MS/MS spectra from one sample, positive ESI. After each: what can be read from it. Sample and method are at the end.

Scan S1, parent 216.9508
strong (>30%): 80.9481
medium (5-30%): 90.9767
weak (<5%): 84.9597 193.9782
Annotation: Reads as inorganic or metal-containing ion. RT 0.6 min.

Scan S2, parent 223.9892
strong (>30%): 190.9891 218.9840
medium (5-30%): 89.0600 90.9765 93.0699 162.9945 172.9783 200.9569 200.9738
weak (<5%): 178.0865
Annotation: Reads as metal adduct ion. RT 0.6 min.

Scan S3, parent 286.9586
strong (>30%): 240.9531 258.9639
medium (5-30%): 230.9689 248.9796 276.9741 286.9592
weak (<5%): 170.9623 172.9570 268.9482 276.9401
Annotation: Reads as inorganic or metal-containing ion. RT 0.6 min.

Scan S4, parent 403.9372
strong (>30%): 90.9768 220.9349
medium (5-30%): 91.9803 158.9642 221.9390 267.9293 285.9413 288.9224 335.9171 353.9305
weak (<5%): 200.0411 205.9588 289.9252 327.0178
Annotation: Reads as inorganic or metal-containing ion. RT 0.6 min.

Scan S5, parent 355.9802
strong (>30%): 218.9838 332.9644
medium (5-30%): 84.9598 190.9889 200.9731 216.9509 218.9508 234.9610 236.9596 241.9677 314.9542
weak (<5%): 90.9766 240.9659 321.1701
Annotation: Reads as inorganic or metal-containing ion. RT 0.6 min.

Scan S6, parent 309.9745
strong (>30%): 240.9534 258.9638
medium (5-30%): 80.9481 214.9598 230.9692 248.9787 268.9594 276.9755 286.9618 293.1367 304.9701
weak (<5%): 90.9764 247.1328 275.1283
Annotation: Reads as inorganic or metal-containing ion. RT 0.6 min.

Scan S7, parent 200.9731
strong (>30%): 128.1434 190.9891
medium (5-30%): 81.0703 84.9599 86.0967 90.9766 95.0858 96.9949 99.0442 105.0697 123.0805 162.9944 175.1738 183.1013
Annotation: Reads as calcium adduct ion (CaC8H3NO3+). This scan alone may not settle the call. RT 0.6 min.

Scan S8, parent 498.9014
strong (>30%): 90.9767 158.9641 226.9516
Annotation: Reads as salt cluster ion (C7H3O10F6Na6+). RT 0.6 min.

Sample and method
Source given for the study: environmental samples
MS platform: Q Exactive
Study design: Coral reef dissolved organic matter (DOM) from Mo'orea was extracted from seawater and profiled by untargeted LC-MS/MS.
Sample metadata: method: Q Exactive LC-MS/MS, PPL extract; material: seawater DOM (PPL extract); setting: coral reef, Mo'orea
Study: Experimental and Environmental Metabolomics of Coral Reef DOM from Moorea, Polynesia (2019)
